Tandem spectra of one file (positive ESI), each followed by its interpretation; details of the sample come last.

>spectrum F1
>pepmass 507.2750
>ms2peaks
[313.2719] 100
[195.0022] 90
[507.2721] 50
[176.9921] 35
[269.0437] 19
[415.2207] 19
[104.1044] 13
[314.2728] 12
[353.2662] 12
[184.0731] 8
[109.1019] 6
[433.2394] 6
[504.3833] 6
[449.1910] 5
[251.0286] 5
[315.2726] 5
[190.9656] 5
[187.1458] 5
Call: Tentative composition C22H45NaO9P+. A better scan would help confirm this. Observed at 427 s.

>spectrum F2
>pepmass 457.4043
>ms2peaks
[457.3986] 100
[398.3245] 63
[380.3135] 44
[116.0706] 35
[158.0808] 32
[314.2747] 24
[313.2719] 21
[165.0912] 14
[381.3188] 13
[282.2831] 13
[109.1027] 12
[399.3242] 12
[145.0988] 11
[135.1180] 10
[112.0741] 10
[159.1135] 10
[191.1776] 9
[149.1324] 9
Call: Fragments with one fitting formula: 159.1135 C7H15N2O2+, 149.1324 C11H17+, 116.0706 C5H10NO2+. Observed at 424 s.

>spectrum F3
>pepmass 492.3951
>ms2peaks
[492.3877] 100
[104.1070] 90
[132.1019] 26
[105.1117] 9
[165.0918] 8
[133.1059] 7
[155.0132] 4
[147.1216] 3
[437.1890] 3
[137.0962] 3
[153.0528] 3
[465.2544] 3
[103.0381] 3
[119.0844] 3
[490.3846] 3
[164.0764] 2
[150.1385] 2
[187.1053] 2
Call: Ranked ion formulas (unconfirmed): C26H54NO7+ 0.32. Fragments with one fitting formula: 104.1070 C5H14NO+. Observed at 400 s.

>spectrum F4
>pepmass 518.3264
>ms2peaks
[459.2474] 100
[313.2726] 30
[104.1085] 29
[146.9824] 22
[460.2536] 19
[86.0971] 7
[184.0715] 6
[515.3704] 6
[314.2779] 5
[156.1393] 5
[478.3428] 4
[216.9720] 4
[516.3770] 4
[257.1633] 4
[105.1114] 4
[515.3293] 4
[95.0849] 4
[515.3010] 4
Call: A weak lead: LPC 16:0, C24H50NO7P, [M+Na]+. A better scan would help confirm this. Observed at 425 s.
Assigned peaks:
86.0971 C5H12N+
146.9824 C2H5NaO4P+
156.1393 C9H18NO+
459.2474 C21H41NaO7P+

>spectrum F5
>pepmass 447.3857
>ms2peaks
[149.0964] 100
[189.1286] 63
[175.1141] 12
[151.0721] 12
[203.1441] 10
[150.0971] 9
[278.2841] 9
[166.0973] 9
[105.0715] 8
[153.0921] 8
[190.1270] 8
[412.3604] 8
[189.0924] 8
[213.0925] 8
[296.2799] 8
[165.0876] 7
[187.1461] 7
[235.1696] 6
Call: Ranked ion formulas (unconfirmed): C29H51O3+ 0.37. Fragments with one fitting formula: 166.0973 C8H12N3O+, 153.0921 C9H13O2+, 149.0964 C10H13O+. Observed at 423 s.

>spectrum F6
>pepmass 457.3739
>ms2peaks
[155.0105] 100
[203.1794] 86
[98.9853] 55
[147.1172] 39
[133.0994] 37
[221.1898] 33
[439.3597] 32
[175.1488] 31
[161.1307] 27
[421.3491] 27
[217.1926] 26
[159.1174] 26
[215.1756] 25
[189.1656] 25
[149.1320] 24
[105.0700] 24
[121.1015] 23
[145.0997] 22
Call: Tentative composition C30H49O3+. A better scan would help confirm this. Observed at 401 s.

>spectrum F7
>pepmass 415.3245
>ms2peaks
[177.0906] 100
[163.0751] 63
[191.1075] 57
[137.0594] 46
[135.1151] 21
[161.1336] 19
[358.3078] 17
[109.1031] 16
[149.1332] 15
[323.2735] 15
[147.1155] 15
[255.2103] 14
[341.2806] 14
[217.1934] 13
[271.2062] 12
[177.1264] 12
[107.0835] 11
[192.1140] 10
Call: Ion formula C27H43O3+; adduct and structure open. A better scan would help confirm this. Observed at 402 s.
Assigned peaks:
137.0594 C8H9O2+
149.1332 C11H17+
161.1336 C12H17+
163.0751 C10H11O2+
177.0906 C11H13O2+
191.1075 C12H15O2+
192.1140 C12H16O2+•
255.2103 C19H27+
271.2062 C19H27O+
323.2735 C24H35+

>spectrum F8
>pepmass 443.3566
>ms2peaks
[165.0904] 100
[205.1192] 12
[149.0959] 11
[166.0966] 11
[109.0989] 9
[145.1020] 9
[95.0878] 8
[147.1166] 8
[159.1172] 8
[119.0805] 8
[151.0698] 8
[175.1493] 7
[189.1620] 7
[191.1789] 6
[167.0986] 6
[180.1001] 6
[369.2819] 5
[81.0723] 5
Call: Ion formula C29H47O3+; adduct and structure open. Observed at 423 s.

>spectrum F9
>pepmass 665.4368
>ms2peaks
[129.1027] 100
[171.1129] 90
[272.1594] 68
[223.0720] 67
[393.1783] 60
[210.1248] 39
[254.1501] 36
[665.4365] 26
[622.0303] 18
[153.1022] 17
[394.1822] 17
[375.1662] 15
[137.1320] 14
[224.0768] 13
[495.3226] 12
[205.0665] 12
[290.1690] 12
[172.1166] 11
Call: Fragments with one fitting formula: 137.1320 C10H17+, 129.1027 C6H13N2O+. Observed at 402 s.

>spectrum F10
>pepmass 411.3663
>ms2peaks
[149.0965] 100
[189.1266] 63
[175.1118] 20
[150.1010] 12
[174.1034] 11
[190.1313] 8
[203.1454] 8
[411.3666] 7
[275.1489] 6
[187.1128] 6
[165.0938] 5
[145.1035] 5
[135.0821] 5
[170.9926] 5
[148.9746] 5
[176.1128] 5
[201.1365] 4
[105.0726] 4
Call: Tentative composition C29H47O+. Observed at 417 s.
Possible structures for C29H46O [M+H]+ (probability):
CC(C)=CCCC(C)CCCC(C)=CCCC1(C)CCc2cc(C)c(C)c(C)c2O1 (19%)
CC(C)CCCC(C)C1CCC2C3CCC4=CC(=O)C5(CC5)CC4(C)C3CCC12C (4%)
none of these (77%)
Assigned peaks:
149.0965 C10H13O+
174.1034 C12H14O+•
175.1118 C12H15O+
187.1128 C13H15O+
411.3666 C29H47O+ precursor

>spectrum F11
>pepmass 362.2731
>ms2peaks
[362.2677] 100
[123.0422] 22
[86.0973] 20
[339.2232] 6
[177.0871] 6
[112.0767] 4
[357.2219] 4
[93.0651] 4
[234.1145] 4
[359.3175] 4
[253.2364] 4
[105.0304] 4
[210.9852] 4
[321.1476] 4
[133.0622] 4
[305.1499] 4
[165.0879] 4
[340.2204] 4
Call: Tentative composition C22H36NO3+. A better scan would help confirm this. Observed at 410 s.

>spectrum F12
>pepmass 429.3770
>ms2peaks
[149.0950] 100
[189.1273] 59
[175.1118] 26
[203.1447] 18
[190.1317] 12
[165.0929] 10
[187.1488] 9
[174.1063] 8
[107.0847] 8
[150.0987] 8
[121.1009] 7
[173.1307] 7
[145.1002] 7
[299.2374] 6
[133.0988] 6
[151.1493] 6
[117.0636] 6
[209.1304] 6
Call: Tentative composition C29H49O2+. Observed at 422 s.

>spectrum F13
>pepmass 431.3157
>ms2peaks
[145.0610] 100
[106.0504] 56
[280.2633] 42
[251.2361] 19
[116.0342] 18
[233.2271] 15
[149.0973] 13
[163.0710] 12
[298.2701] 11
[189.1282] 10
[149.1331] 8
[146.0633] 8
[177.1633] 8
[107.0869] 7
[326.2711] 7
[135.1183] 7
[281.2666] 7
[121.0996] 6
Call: [M+H]+ of C22H42N2O6; a weak lead is N-3-hydroxy-13-methyl-hexadecanoyl glycyl-serine, CC(C)CCCCCCCCCCCC(O)CC(=O)NCC(=O)NC(CO)C(=O)O or something close to it. Observed at 432 s.
Possible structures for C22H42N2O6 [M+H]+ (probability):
N-3-hydroxy-13-methyl-hexadecanoyl glycyl-serine, CC(C)CCCCCCCCCCCC(O)CC(=O)NCC(=O)NC(CO)C(=O)O (63%)
CCCCCCCCCCCCCCC(O)CC(=O)NCC(=O)NC(CO)C(=O)O (in silico) (4%)
none of these (33%)
Assigned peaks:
106.0504 C3H8NO3+
116.0342 C4H6NO3+
145.0610 C5H9N2O3+
149.0973 C10H13O+
149.1331 C11H17+
163.0710 C5H11N2O4+
177.1633 C13H21+
189.1282 C13H17O+
233.2271 C17H29+
280.2633 C18H34NO+
326.2711 C19H36NO3+

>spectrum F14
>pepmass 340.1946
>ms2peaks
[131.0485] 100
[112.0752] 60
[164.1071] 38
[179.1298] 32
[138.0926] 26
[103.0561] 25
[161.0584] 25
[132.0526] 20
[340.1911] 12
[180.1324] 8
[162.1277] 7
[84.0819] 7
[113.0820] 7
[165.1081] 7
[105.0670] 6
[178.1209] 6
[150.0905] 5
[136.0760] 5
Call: Ion formula C21H26NO3+; adduct and structure open. A better scan would help confirm this. Observed at 429 s.
Assigned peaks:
84.0819 C5H10N+
112.0752 C6H10NO+
131.0485 C9H7O+
136.0760 C8H10NO+
138.0926 C8H12NO+
162.1277 C11H16N+
164.1071 C10H14NO+
340.1911 C21H26NO3+ precursor

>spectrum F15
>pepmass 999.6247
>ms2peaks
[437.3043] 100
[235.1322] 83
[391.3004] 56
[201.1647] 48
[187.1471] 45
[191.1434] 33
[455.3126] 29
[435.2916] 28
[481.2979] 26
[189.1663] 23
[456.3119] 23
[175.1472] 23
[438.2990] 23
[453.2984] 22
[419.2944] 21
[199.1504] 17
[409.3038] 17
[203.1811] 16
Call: No confident match or formula. Observed at 409 s.

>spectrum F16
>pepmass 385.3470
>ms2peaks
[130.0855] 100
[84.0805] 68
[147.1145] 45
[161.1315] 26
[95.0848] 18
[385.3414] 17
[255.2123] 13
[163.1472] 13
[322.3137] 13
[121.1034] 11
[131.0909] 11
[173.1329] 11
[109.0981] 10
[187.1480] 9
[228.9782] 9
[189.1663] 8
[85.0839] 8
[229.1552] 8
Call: Tentative composition C22H45N2O3+. Observed at 411 s.

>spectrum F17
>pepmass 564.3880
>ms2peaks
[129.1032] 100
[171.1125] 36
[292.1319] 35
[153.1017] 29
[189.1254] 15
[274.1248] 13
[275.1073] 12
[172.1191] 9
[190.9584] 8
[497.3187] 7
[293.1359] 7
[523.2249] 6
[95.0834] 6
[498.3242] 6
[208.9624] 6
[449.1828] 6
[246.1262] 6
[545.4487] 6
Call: Fragments with one fitting formula: 172.1191 C6H14N5O+, 129.1032 C6H13N2O+. Observed at 426 s.

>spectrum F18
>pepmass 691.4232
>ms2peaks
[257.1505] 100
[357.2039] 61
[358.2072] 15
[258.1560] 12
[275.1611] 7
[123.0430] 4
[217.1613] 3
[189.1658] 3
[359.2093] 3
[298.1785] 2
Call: Tentative composition C40H60NaO8+. Class: Prenol lipids. Observed at 429 s.
Assigned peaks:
257.1505 C15H22NaO2+
275.1611 C15H24NaO3+
357.2039 C20H30NaO4+

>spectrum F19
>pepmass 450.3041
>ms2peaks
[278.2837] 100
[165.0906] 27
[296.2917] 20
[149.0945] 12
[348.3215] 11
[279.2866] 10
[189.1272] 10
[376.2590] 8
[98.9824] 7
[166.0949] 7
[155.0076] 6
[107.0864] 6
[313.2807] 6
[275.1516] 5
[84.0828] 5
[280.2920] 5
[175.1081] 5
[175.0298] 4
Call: Tentative composition C22H45NO6P+. A better scan would help confirm this. Observed at 416 s.
Assigned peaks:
107.0864 C8H11+
165.0906 C10H13O2+
189.1272 C13H17O+
278.2837 C19H36N+

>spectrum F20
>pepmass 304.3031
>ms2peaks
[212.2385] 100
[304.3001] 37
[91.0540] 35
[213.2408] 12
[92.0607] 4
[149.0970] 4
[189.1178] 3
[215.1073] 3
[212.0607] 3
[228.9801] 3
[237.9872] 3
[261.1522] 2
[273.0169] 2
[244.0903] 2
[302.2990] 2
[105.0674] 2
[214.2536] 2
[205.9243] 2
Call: Ion formula C21H38N+; adduct and structure open. A better scan would help confirm this. Observed at 422 s.
Assigned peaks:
91.0540 C7H7+
212.2385 C14H30N+
304.3001 C21H38N+ precursor

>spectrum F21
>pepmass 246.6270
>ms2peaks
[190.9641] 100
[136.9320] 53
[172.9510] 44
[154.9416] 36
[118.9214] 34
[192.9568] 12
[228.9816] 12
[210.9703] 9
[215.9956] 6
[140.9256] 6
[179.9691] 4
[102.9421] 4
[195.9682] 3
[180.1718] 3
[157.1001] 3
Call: Likely inorganic or metal-containing ion. Observed at 420 s.

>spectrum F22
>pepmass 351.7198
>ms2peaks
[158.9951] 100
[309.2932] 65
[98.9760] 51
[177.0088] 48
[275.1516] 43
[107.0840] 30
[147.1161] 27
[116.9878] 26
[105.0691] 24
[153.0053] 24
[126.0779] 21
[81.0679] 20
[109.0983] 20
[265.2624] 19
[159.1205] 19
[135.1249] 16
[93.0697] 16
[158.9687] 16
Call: Fragments with one fitting formula: 93.0697 C7H9+. Observed at 414 s.

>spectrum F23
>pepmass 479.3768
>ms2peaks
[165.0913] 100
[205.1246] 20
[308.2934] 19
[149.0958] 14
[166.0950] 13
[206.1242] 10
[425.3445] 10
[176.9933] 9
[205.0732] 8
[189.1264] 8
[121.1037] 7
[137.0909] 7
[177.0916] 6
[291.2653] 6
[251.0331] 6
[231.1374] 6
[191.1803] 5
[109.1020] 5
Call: C29H51O5+; most likely C29H50O5 as [M+H]+. No structure assigned. Class: Prenol lipids. Observed at 401 s.
Possible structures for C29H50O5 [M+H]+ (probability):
Cc1c(C)c2c(c(C)c1O)CCC(C)(CCCC(C)CCCC(C)(O)CCC(O)C(C)(C)O)O2 (21%)
Cc1c(C)c2c(c(C)c1O)CCC(C)(CCCC(CO)CCCC(CO)CCCC(C)CO)O2 (8%)
CCC(O)C(O)CCC(C)(O)CCCC(C)CCCC1(C)CCc2c(C)c(O)c(C)c(C)c2O1 (5%)
none of these (66%)
Assigned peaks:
109.1020 C8H13+
149.0958 C10H13O+
165.0913 C10H13O2+
177.0916 C11H13O2+
191.1803 C14H23+
231.1374 C15H19O2+
425.3445 C29H45O2+

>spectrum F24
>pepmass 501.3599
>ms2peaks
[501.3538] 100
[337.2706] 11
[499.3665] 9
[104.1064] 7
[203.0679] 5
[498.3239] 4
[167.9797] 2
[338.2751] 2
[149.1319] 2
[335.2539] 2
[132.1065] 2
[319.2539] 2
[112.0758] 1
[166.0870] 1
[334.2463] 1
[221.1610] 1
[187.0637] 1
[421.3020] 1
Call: Tentative composition C29H50NaO5+. This ion alone may not settle the call. Observed at 421 s.

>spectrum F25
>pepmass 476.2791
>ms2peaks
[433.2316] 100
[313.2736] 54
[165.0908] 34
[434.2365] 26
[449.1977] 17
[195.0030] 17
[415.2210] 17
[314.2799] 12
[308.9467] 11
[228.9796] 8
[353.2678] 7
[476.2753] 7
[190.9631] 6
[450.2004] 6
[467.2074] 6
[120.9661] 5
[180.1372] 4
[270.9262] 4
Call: A weak lead: LPE 16:0, C21H44NO7P, [M+Na]+. Observed at 419 s.
Assigned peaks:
165.0908 C10H13O2+
180.1372 C9H19NNaO+
195.0030 C3H9NaO6P+
313.2736 C19H37O3+
353.2678 C19H38NaO4+
415.2210 C19H37NaO6P+
433.2316 C19H39NaO7P+
476.2753 C21H44NNaO7P+ precursor

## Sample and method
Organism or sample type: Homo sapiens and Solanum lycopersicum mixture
Instrument: maXis
Study design: Benchmark dataset of defined mixtures of four extracts (NIST human serum, two human fecal samples, tomato seedling) at different ratios, run in triplicate. Three chromatographic conditions were run on a qTOF to test ordination methods.
Preparation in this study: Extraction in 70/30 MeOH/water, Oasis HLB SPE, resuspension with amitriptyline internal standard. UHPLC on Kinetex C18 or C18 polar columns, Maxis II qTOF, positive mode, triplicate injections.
Serum percent: 0
Material: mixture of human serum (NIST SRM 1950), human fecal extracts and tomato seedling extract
Extract: 70/30 methanol/water, SPE Oasis HLB
Project: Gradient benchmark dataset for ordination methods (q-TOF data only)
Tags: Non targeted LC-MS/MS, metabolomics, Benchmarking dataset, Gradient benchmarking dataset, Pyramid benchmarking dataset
